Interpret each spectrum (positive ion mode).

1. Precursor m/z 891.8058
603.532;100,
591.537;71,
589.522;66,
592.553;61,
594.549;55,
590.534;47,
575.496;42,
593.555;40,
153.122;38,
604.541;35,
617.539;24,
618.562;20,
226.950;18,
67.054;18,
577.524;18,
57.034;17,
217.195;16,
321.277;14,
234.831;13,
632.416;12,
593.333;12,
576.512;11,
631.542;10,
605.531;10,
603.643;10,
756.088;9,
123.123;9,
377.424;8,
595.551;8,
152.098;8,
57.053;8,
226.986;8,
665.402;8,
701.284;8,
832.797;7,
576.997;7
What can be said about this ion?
Fragments with one fitting formula: 67.054 C5H7+, 57.034 C3H5O+. RT = 672 s

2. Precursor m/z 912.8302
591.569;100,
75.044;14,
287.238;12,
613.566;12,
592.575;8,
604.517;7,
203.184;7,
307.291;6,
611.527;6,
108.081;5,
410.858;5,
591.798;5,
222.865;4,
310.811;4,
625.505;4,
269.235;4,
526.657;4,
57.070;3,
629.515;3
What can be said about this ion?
Fragments with one fitting formula: 108.081 C7H10N+, 75.044 C3H7O2+. RT = 686 s

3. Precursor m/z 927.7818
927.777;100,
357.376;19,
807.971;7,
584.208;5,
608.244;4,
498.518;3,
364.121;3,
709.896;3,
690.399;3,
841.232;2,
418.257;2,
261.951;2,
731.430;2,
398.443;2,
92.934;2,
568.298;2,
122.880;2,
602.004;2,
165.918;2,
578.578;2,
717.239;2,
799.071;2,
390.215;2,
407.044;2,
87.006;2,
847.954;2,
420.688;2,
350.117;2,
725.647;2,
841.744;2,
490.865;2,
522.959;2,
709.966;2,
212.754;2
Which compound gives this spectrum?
Ion formula C57H108KO6+; adduct and structure open. Another ion of the same compound would help confirm this. RT = 702 s

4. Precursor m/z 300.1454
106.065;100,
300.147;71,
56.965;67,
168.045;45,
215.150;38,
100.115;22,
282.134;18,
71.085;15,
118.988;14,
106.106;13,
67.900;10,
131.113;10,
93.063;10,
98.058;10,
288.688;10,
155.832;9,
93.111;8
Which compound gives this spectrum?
Mass differences fit H2O to 282.134. Fragments with one fitting formula: 106.065 C7H8N+, 71.085 C5H11+. RT = 695 s

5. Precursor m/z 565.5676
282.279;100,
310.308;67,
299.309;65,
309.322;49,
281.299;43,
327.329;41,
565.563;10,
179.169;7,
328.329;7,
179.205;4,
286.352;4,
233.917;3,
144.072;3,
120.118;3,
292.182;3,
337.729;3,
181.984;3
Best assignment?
Ion formula probably C36H73N2O2+. The call may need more than this one scan. Some main peaks are unassigned, so the spectrum may be mixed. RT = 671 s

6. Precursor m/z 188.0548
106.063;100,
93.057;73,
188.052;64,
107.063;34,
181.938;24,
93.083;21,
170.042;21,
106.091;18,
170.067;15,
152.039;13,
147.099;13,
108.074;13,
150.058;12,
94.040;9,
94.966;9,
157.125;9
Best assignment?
Mass differences fit H2O to 170.042. Fragments with one fitting formula: 94.040 C4H4N3+. RT = 698 s

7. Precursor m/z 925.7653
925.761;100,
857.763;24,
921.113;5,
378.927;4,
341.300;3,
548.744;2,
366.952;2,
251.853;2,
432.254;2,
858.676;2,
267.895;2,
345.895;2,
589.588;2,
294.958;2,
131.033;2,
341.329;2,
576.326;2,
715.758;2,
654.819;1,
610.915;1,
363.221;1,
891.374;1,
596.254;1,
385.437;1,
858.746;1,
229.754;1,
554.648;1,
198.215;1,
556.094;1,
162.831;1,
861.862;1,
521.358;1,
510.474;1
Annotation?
Ion formula C57H106KO6+; adduct and structure open. Another ion of the same compound would help confirm this. RT = 681 s

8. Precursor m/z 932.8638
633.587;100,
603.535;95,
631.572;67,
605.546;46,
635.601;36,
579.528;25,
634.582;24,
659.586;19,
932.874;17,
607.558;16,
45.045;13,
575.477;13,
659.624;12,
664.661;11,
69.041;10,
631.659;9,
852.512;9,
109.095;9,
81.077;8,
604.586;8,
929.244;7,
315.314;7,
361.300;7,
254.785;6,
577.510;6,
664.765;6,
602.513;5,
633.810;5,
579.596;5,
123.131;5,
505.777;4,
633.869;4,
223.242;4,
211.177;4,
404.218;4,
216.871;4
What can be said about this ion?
Ion formula C59H114NO6+; adduct and structure open. RT = 701 s

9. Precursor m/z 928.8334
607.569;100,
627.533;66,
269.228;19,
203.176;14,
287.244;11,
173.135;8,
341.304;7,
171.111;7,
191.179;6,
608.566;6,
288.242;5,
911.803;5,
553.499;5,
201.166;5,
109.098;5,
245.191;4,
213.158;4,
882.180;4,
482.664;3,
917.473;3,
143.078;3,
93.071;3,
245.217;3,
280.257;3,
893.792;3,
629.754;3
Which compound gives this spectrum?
Ion formula C59H110NO6+; adduct and structure open. RT = 680 s

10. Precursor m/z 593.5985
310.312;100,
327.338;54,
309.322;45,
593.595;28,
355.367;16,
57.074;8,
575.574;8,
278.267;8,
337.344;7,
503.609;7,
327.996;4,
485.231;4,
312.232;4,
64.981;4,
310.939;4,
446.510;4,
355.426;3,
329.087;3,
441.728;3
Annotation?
Ion formula C38H77N2O2+; adduct and structure open. This scan alone may not settle the call. RT = 703 s

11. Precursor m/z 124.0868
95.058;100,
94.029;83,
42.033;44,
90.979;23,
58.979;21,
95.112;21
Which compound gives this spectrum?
Fragments with one fitting formula: 42.033 C2H4N+. RT = 699 s

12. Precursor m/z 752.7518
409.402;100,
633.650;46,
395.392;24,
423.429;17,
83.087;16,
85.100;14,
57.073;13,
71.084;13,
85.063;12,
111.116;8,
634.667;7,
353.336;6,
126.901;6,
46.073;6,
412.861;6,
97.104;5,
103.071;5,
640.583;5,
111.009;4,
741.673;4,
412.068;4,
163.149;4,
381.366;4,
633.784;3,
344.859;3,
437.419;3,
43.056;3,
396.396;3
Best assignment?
C48H98NO4+; most likely C48H94O4 as [M+NH4]+. No structure assigned. (p = 0.76). RT = 681 s.
Assigned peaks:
  71.084 = C5H11+
  85.100 = C6H13+
  111.116 = C8H15+
  409.402 = C27H53O2+
  633.650 = C43H85O2+

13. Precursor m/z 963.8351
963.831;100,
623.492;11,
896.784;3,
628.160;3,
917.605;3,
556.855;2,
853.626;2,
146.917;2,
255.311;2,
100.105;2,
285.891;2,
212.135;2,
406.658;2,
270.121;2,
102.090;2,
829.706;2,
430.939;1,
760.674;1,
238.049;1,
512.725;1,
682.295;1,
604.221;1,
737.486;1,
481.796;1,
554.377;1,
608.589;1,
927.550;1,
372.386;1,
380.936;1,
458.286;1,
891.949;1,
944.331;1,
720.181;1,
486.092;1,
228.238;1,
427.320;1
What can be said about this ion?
Ion formula C61H112NaO6+; adduct and structure open. Another ion of the same compound would help confirm this. RT = 705 s

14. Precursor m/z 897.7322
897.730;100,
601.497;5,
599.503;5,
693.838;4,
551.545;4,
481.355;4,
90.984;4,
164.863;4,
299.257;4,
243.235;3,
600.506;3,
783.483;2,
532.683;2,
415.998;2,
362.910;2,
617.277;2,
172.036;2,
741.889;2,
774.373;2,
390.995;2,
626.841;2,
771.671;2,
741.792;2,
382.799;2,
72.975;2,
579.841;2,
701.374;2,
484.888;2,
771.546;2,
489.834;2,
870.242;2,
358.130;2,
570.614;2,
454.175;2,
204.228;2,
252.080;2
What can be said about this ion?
Ion formula probably C55H102KO6+. Another ion of the same compound would help confirm this. RT = 665 s

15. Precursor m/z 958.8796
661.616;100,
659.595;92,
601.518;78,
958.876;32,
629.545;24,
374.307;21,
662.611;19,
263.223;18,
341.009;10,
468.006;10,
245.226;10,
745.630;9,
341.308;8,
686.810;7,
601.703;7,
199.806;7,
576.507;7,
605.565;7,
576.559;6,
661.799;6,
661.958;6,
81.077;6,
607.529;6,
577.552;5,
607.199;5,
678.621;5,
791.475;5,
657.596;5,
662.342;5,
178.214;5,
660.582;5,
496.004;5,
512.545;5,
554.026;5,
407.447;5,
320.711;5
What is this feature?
Ion formula C61H116NO6+; adduct and structure open. (p = 0.95). RT = 704 s.
Assigned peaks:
  245.226 = C18H29+
  263.223 = C17H29NO+•
  577.552 = C38H73O3+
  601.518 = C39H69O4+
  607.529 = C38H71O5+
  659.595 = C43H79O4+
  745.630 = C47H85O6+
  958.876 = precursor

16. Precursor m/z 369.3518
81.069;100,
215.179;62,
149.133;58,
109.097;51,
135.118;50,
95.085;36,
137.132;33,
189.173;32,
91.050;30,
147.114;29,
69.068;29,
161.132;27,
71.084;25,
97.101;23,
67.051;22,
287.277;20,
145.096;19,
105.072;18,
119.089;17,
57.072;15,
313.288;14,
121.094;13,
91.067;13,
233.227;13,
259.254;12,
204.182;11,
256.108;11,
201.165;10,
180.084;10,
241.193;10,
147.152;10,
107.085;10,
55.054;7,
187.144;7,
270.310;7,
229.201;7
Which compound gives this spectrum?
Ion formula C27H45+; adduct and structure open. RT = 703 s

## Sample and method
Sample origin: Canis lupus familiaris
Method: LC-QTOF CSH column, positive mode, MS/MS
Material: ileum contents (pooled)
Dataset: Metabolomics Workbench ST000328 - GNPS - Primary metabolites at different points along dog gastrointestinal tract (CSH chromatography)
Repository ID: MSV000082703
